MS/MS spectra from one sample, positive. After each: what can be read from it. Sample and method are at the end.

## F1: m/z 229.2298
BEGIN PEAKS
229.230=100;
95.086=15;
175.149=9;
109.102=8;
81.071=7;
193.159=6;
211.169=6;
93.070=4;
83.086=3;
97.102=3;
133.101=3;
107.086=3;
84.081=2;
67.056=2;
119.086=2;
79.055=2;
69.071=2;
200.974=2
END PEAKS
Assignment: Fragments with one fitting formula: 97.102 C7H13+, 84.081 C5H10N+, 83.086 C6H11+, 69.071 C5H9+. RT 446 s.

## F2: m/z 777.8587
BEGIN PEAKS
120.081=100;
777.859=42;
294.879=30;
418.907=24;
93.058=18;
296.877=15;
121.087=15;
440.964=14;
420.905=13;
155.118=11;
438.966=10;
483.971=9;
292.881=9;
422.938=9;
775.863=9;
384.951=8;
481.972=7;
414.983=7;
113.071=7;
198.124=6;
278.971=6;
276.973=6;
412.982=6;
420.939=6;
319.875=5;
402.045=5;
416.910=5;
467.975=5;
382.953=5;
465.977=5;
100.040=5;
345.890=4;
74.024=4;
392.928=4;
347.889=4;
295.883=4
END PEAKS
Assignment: Fragments with one fitting formula: 120.081 C8H10N+, 113.071 C5H9N2O+. RT 446 s.

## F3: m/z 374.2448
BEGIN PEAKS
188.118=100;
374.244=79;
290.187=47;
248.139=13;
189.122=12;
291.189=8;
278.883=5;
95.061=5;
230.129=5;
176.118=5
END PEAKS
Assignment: Candidate ion formulas, none certain: C21H32N3O3+ 0.44. RT 457 s.

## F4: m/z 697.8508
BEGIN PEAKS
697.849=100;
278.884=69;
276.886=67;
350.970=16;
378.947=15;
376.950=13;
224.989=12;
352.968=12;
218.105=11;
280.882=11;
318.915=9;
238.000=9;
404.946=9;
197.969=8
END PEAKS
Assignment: Reads as inorganic or metal-containing ion. Confidence 0.80. RT 469 s.

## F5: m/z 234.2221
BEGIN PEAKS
234.221=100 (C16H28N+ (precursor));
95.086=5 (C7H11+);
81.071=5 (C6H9+);
213.199=4;
96.081=4 (C6H10N+);
79.055=3 (C6H7+);
67.055=2 (C5H7+);
214.206=2;
166.159=2 (C11H20N+ (C5H8 lost));
93.070=2 (C7H9+);
122.097=1 (C8H12N+);
192.174=1 (C13H22N+ (C3H6 lost));
91.054=1 (C7H7+);
206.192=1 (C14H24N+ (C2H4 lost));
180.175=1 (C12H22N+ (C4H6 lost))
END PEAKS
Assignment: C16H28N+; most likely C16H27N as [M+H]+. No structure assigned. Confidence 0.77. RT 471 s.

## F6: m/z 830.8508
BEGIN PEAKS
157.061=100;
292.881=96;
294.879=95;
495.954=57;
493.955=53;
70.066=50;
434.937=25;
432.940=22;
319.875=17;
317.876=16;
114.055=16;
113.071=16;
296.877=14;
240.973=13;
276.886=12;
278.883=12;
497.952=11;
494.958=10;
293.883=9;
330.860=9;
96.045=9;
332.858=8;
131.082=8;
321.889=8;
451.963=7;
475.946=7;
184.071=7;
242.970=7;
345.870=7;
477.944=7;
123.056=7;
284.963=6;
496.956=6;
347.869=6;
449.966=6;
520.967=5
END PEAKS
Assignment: Fragments with one fitting formula: 114.055 C5H8NO2+, 113.071 C5H9N2O+, 70.066 C4H8N+. RT 476 s.

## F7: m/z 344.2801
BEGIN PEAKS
344.280=100 (C19H38NO4+ (precursor));
85.029=29 (C4H5O2+);
285.207=8 (C16H29O4+ (C3H9N lost))
END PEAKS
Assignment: Composition C19H38NO4+; not identified further. Likely class: Fatty Acyls. Confidence 1.00. RT 483 s.

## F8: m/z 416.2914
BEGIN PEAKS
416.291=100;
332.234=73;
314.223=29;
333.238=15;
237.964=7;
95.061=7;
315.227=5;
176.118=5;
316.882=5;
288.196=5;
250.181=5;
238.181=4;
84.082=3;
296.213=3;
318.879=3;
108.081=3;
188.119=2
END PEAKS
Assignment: Candidate ion formulas, none certain: C24H38N3O3+ 0.18. Fragments with one fitting formula: 95.061 C5H7N2+. RT 483 s.

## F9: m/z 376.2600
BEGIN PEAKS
376.260=100 (C21H34N3O3+ (precursor));
292.202=23 (C16H26N3O2+ (C5H8O lost));
302.186=19 (C17H24N3O2+ (C4H10O lost));
209.128=19 (C11H17N2O2+);
275.175=12 (C16H23N2O2+);
218.129=10 (C12H16N3O+);
293.187=8 (C16H25N2O3+ (C5H9N lost));
208.144=7 (C11H18N3O+);
125.071=4 (C6H9N2O+);
126.055=4 (C6H8NO2+);
303.189=4;
219.113=3 (C12H15N2O2+);
210.131=3;
191.118=2 (C11H15N2O+);
276.179=2;
294.190=2;
274.191=1 (C16H24N3O+);
210.113=1 (C11H16NO3+);
219.130=1;
358.249=1 (C21H32N3O2+ (H2O lost));
343.225=1
END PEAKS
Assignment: Likely CC(C)(C)C(=O)Nc1cc(NC(=O)C(C)(C)C)cc(NC(=O)C(C)(C)C)c1 (C21H33N3O3, [M+H]+). Likely class: Benzene and substituted derivatives. Confidence 0.71. RT 495 s.
Structure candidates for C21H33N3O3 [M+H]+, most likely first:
  CC(C)(C)C(=O)Nc1cc(NC(=O)C(C)(C)C)cc(NC(=O)C(C)(C)C)c1: 0.71
  other: 0.29

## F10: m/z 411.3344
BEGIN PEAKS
119.086=100 (C9H11+);
135.081=11 (C9H11O+);
411.333=11 (C22H43N4O3+ (precursor));
107.086=5 (C8H11+)
END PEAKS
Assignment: Tentative composition C22H43N4O3+. Another ion of the same compound would help confirm this. Confidence 0.80. RT 537 s.

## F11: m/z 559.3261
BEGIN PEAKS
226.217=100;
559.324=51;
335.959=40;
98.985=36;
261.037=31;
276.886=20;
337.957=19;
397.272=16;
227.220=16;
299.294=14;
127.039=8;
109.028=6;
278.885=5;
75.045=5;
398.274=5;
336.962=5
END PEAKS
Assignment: Mass differences fit C6H10O5 to 397.272. Fragments with one fitting formula: 75.045 C3H7O2+. RT 540 s.

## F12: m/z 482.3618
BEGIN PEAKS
482.361=100 (C24H53NO6P+ (precursor));
308.295=60;
184.074=59 (C5H15NO4P+);
104.108=29 (C5H14NO+);
125.000=19 (C2H6O4P+);
86.097=17 (C5H12N+);
309.299=14;
166.063=5 (C5H13NO3P+);
168.078=4 (C5H15NO3P+)
END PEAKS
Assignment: Composition C24H53NO6P+; not identified further. Likely class: Glycerophospholipids. Confidence 0.99. RT 562 s.

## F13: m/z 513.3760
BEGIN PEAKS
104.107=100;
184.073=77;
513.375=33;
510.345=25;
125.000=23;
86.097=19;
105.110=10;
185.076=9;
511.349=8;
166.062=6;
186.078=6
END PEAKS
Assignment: Tentative composition C25H55NO7P+. The selected precursor is its M+1 isotope peak. Confidence 0.56. RT 575 s.

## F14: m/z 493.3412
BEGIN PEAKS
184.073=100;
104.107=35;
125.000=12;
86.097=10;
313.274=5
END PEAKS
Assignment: Fragments with one fitting formula: 104.107 C5H14NO+, 86.097 C5H12N+. RT 577 s.

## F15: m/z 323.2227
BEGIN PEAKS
291.195=100 (C18H27O3+ (CH4O lost));
323.222=64 (C19H31O4+ (precursor));
165.091=38 (C10H13O2+);
149.096=21 (C10H13O+);
292.199=18;
121.101=18 (C9H13+);
93.071=13 (C7H9+);
307.227=13;
163.113=12 (C11H15O+);
155.107=11 (C9H15O2+);
95.086=9 (C7H11+);
153.127=8 (C10H17O+);
107.086=8 (C8H11+);
137.096=7 (C9H13O+);
289.216=7;
109.101=7 (C8H13+);
181.122=7 (C11H17O2+);
105.070=7 (C8H9+);
152.083=7;
91.054=6 (C7H7+);
180.115=6;
109.065=5 (C7H9O+);
165.126=5;
73.065=5 (C4H9O+);
81.070=5 (C6H9+);
119.086=5 (C9H11+);
187.134=5 (C10H19O3+);
166.094=4;
151.111=4 (C10H15O+);
135.081=4
END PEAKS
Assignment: A weak lead: FA 18:4;O2 methyl ester, C19H30O4, [M+H]+. Confidence 0.53. RT 579 s.

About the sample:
Organism: Pseudoceratina (sponge)
Material: frozen sponge tissue
Method: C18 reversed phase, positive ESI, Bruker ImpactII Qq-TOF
Extract: dichloromethane-methanol (1:1)
Title: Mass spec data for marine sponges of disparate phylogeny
